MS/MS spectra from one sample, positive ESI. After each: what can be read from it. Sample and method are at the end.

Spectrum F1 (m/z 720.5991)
171.139 (1); 183.144 (1); 199.168 (3) (C12H23O2+); 221.123 (1); 227.162 (1); 227.200 (16) (C14H27O2+); 228.203 (2); 229.199 (2); 255.232 (12) (C16H31O2+); 256.232 (5); 261.186 (2); 283.267 (2); 306.131 (2); 309.277 (1) (C20H37O2+); 345.182 (1); 395.393 (3); 396.386 (1); 720.598 (100) (C40H82NO9+ (precursor))
ID: Tentative composition C40H82NO9+. It comes off at 491 s.
Chance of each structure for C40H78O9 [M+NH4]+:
0.15 CCCCCCCCCCCC(=O)OCCOCCOCCCCCCOCCOCCOCCOC(=O)CCCCCCCCCCC
0.85 none of these

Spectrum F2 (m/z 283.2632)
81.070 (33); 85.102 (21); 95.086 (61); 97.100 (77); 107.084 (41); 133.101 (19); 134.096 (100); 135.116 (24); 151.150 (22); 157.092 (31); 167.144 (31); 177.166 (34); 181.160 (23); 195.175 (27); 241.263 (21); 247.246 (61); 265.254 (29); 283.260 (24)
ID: Ion formula C18H35O2+; adduct and structure open. This scan alone may not settle the call. It comes off at 398 s.

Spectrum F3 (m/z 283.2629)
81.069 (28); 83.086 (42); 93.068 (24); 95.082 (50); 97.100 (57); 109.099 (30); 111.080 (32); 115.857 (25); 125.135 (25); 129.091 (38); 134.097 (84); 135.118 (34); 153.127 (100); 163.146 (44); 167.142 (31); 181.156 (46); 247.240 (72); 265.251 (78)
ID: Ion formula C18H35O2+; adduct and structure open. It comes off at 399 s.

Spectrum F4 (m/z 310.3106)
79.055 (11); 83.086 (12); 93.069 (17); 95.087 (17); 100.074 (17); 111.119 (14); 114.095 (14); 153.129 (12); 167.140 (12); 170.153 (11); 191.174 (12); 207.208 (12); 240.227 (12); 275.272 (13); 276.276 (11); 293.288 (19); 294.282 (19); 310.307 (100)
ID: Ion formula C20H40NO+; adduct and structure open. It comes off at 401 s.

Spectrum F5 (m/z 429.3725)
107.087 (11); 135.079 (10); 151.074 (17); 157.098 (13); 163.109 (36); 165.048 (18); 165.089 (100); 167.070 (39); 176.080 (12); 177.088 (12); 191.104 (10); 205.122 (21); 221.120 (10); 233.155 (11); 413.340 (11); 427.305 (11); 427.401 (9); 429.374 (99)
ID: Ion formula C29H49O2+; adduct and structure open. It comes off at 493 s.

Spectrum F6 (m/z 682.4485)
95.084 (17); 107.085 (17) (C8H11+); 120.043 (40) (C7H6NO+); 123.118 (19); 133.101 (21) (C10H13+); 138.054 (33) (C7H8NO2+); 147.116 (17) (C11H15+); 189.163 (40) (C14H21+); 199.168 (23) (C12H23O2+); 201.165 (20); 203.177 (35); 217.196 (19); 227.199 (20) (C14H27O2+); 405.349 (34) (C30H45+); 423.363 (64) (C30H47O+); 527.386 (100) (C37H51O2+); 528.386 (34); 538.522 (19)
ID: [M+H]+ of C44H59NO5; a weak lead is 7-Epizucchini factor A, CC1(COC(=O)c2ccccc2)CCC2(C)CCC3(C)C4=C(CCC3(C)C2C1)C1(C)CCC(OC(=O)c2ccc(N)cc2)C(C)(C)C1CC4O or something close to it. It comes off at 430 s.
Chance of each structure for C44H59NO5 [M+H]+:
0.44 7-Epizucchini factor A, CC1(COC(=O)c2ccccc2)CCC2(C)CCC3(C)C4=C(CCC3(C)C2C1)C1(C)CCC(OC(=O)c2ccc(N)cc2)C(C)(C)C1CC4O
0.56 none of these

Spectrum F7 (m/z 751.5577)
171.137 (100) (C10H19O2+); 172.141 (11); 199.171 (6); 227.199 (7) (C14H27O2+); 255.231 (97) (C16H31O2+); 256.234 (16); 339.324 (11) (C22H43O2+)
ID: Tentative composition C40H79O12+. It comes off at 406 s.
Chance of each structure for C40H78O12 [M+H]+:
0.23 CCCCCCCCCCCCCC(=O)OCCOCCOCCOCCOCCOCCOCCOCCOCCOC(=O)CCCCCCC (in silico)
0.77 none of these

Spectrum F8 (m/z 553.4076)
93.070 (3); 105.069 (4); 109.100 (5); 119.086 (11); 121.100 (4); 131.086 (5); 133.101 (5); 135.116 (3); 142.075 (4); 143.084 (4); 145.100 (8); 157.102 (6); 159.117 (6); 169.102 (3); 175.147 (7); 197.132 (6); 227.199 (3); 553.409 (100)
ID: By mass alone: 159.117 C12H15+, 145.100 C11H13+, 135.116 C10H15+, 133.101 C10H13+, 131.086 C10H11+, 121.100 C9H13+, 119.086 C9H11+, 109.100 C8H13+, 105.069 C8H9+, 93.070 C7H9+. Formula: undetermined. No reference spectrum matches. It comes off at 453 s.

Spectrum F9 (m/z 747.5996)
227.200 (100) (C14H27O2+); 228.203 (15); 255.231 (97) (C16H31O2+); 256.235 (16); 283.263 (95) (C18H35O2+); 284.266 (16)
ID: Likely CCCCCCCCCCCCCCCC(=O)OCCOCCOCCOCCOCCOCCOCCOC(=O)CCCCCCCCCCC or a close isomer (C42H82O10, [M+H]+). It comes off at 510 s.

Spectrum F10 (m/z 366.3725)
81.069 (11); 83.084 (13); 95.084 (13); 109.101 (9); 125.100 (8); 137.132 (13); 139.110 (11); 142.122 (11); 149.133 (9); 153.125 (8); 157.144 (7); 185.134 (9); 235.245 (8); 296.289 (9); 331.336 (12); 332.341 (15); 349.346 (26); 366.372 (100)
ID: A weak lead: FA 24:1 amide, C24H47NO, [M+H]+. It comes off at 486 s.

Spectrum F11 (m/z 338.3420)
83.085 (27) (C6H11+); 95.086 (8) (C7H11+); 97.065 (7) (C6H9O+); 97.101 (10) (C7H13+); 100.075 (11) (C5H10NO+); 109.101 (5) (C8H13+); 114.092 (8); 128.108 (8); 135.118 (6); 177.164 (5) (C13H21+); 184.167 (5); 212.200 (5) (C13H26NO+); 240.232 (5) (C15H30NO+); 303.305 (17) (C22H39+); 304.313 (5); 321.317 (32); 322.317 (5); 338.342 (100) (C22H44NO+ (precursor))
ID: Ion formula C22H44NO+; adduct and structure open. Class: Fatty Acyls. It comes off at 441 s.

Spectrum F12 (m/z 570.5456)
81.072 (8); 83.086 (7) (C6H11+); 95.085 (5) (C7H11+); 109.101 (7) (C8H13+); 227.202 (4); 254.287 (14); 266.284 (17) (C18H36N+); 284.295 (44) (C18H38NO+); 285.294 (16); 302.307 (10); 326.306 (7); 511.484 (5); 534.522 (16) (C35H68NO2+); 535.519 (7); 552.534 (100) (C35H70NO3+); 553.539 (31); 554.541 (10); 570.546 (87) (C35H72NO4+ (precursor))
ID: A weak lead: Cer 35:0;O3, C35H71NO4, [M+H]+. It comes off at 505 s.

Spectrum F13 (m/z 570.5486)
81.071 (6); 83.086 (10) (C6H11+); 123.119 (7); 254.286 (11); 266.284 (17) (C18H36N+); 267.286 (12); 268.271 (12); 284.293 (43) (C18H38NO+); 285.296 (10); 302.307 (10); 510.496 (10); 534.516 (19); 535.534 (8); 552.536 (100) (C35H70NO3+); 553.538 (40); 554.536 (6); 567.464 (6); 570.546 (75) (C35H72NO4+ (precursor))
ID: A weak lead: Cer 35:0;O3, C35H71NO4, [M+H]+. It comes off at 505 s.

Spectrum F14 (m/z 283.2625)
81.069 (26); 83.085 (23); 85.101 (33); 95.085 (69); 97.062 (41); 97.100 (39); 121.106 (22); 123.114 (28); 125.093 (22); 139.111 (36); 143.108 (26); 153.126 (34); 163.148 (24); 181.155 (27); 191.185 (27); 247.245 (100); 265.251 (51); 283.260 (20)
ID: Ion formula C18H35O2+; adduct and structure open. It comes off at 404 s.

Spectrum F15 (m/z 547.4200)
171.137 (86) (C10H19O2+); 172.141 (10); 199.167 (6) (C12H23O2+); 227.199 (100) (C14H27O2+); 228.203 (12)
ID: [M+H]+ of C30H58O8; a weak lead is CCCCCCCCCCCC(=O)OCCOCCOCCOCCOCCOC(=O)CCCCCCC or something close to it. Class: Glycerolipids. It comes off at 407 s.
Chance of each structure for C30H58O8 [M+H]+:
0.70 CCCCCCCCCCCC(=O)OCCOCCOCCOCCOCCOC(=O)CCCCCCC
0.08 CCCCCCCCCCCC(=O)OCCOCCOCCOCCOCCOC(=O)C(CC)CCCC
0.22 none of these

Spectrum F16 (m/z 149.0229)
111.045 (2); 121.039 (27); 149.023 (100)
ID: Tentative composition C8H5O3+. This scan alone may not settle the call. It comes off at 438 s.

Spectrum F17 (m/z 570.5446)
83.085 (8) (C6H11+); 95.084 (7) (C7H11+); 109.102 (6) (C8H13+); 254.286 (9); 266.284 (21) (C18H36N+); 268.261 (6); 284.293 (32) (C18H38NO+); 285.293 (6); 302.305 (8) (C18H40NO2+); 510.486 (19) (C32H64NO3+); 534.520 (14) (C35H68NO2+); 535.524 (6); 552.531 (100) (C35H70NO3+); 553.540 (28); 554.550 (6); 567.463 (9); 568.464 (6); 570.547 (72) (C35H72NO4+ (precursor))
ID: A weak lead: Cer 35:0;O3, C35H71NO4, [M+H]+. It comes off at 507 s.

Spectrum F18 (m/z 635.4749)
171.137 (100) (C10H19O2+); 172.141 (8); 227.200 (97) (C14H27O2+); 228.204 (17); 311.297 (2)
ID: [M+H]+ of C34H66O10; a weak lead is CCCCCCCCCCCC(=O)OCCOCCOCCOCCOCCOCCOCCOC(=O)CCCCCCC or something close to it. It comes off at 390 s.
Chance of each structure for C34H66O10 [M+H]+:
0.69 CCCCCCCCCCCC(=O)OCCOCCOCCOCCOCCOCCOCCOC(=O)CCCCCCC
0.31 none of these

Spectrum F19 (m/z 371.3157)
83.048 (17) (C5H7O+); 101.059 (37) (C5H9O2+); 102.068 (2); 111.044 (13) (C6H7O2+); 112.048 (3); 123.115 (2); 129.054 (100) (C6H9O3+); 130.056 (7); 131.058 (2); 143.086 (2); 147.063 (65); 201.131 (2); 213.175 (3); 241.179 (2); 311.264 (2); 369.336 (2)
ID: [M+H]+ of C22H42O4, probably Di(2-ethylhexyl) adipate, CCCCC(CC)COC(=O)CCCCC(=O)OCC(CC)CCCC. It comes off at 430 s.
Chance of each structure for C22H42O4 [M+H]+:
0.71 Di(2-ethylhexyl) adipate, CCCCC(CC)COC(=O)CCCCC(=O)OCC(CC)CCCC
0.05 bis(2,2,4-trimethylpentyl) hexanedioate, CC(C)CC(C)(C)COC(=O)CCCCC(=O)OCC(C)(C)CC(C)C
0.04 Dioctyl adipate, CCCCCCCCOC(=O)CCCCC(=O)OCCCCCCCC
0.20 none of these

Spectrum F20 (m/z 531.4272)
91.057 (3); 95.088 (5); 97.100 (2); 127.109 (3); 129.073 (4); 171.104 (4); 171.138 (90) (C10H19O2+); 172.145 (8); 199.168 (69) (C12H23O2+); 200.172 (9); 227.199 (62) (C14H27O2+); 228.200 (9); 228.225 (3); 255.230 (100) (C16H31O2+); 256.232 (11); 257.241 (3); 283.259 (2); 510.468 (3)
ID: Tentative composition C30H59O7+. It comes off at 452 s.

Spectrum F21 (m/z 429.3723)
109.100 (7); 137.094 (5); 142.081 (4); 145.094 (4); 159.118 (7); 163.113 (15); 165.089 (70) (C10H13O2+); 175.112 (6) (C12H15O+); 177.088 (9); 191.105 (16) (C12H15O2+); 201.125 (7); 203.136 (5); 205.123 (8); 219.140 (7); 247.169 (7) (C16H23O2+); 289.217 (5) (C19H29O2+); 411.360 (5) (C29H47O+); 429.373 (100) (C29H49O2+ (precursor))
ID: Ion formula C29H49O2+; adduct and structure open. This scan alone may not settle the call. It comes off at 489 s.

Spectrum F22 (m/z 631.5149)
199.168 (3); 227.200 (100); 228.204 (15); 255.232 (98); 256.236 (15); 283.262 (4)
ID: Formula candidates: C37H67N4O4+ (88% of fragment height). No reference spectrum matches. It comes off at 500 s.

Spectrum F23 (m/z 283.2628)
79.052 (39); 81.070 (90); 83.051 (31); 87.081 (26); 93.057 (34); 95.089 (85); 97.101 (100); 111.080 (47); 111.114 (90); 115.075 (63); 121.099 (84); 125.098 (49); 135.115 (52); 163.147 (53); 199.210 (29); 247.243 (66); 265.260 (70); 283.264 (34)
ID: Ion formula C18H35O2+; adduct and structure open. Some main peaks are unassigned, so the spectrum may be mixed. It comes off at 397 s.

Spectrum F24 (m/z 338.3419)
81.069 (5) (C6H9+); 83.086 (12) (C6H11+); 85.102 (5) (C6H13+); 97.101 (5) (C7H13+); 100.076 (5) (C5H10NO+); 107.085 (5) (C8H11+); 111.117 (9) (C8H15+); 114.092 (5); 121.101 (12) (C9H13+); 125.132 (5) (C9H17+); 128.104 (4); 156.137 (5) (C9H18NO+); 198.186 (6); 240.232 (5) (C15H30NO+); 303.306 (16); 321.314 (24) (C22H41O+); 322.310 (5) (C21H40NO+); 338.342 (100) (C22H44NO+ (precursor))
ID: A weak lead: FA 22:1 amide, C22H43NO, [M+H]+. It comes off at 440 s.

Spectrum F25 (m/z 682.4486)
95.086 (20) (C7H11+); 107.084 (17); 109.099 (33); 119.085 (22) (C9H11+); 120.046 (16); 123.117 (27); 138.054 (40) (C7H8NO2+); 161.131 (20) (C12H17+); 189.164 (43) (C14H21+); 199.169 (21) (C12H23O2+); 201.161 (18); 203.179 (45) (C15H23+); 227.202 (29); 405.355 (55) (C23H49O5+); 423.359 (49) (C30H47O+); 424.362 (17); 527.389 (100) (C37H51O2+); 528.392 (31)
ID: [M+H]+ of C44H59NO5; a weak lead is 7-Epizucchini factor A, CC1(COC(=O)c2ccccc2)CCC2(C)CCC3(C)C4=C(CCC3(C)C2C1)C1(C)CCC(OC(=O)c2ccc(N)cc2)C(C)(C)C1CC4O or something close to it. This scan alone may not settle the call. It comes off at 428 s.
Chance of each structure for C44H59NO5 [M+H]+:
0.35 7-Epizucchini factor A, CC1(COC(=O)c2ccccc2)CCC2(C)CCC3(C)C4=C(CCC3(C)C2C1)C1(C)CCC(OC(=O)c2ccc(N)cc2)C(C)(C)C1CC4O
0.65 none of these

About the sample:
Source: Homo sapiens
Mass spectrometer: maXis
Material: feces (swab extract)
Extract: 90% ethanol
Dataset: AMG 500 09202016
Accession: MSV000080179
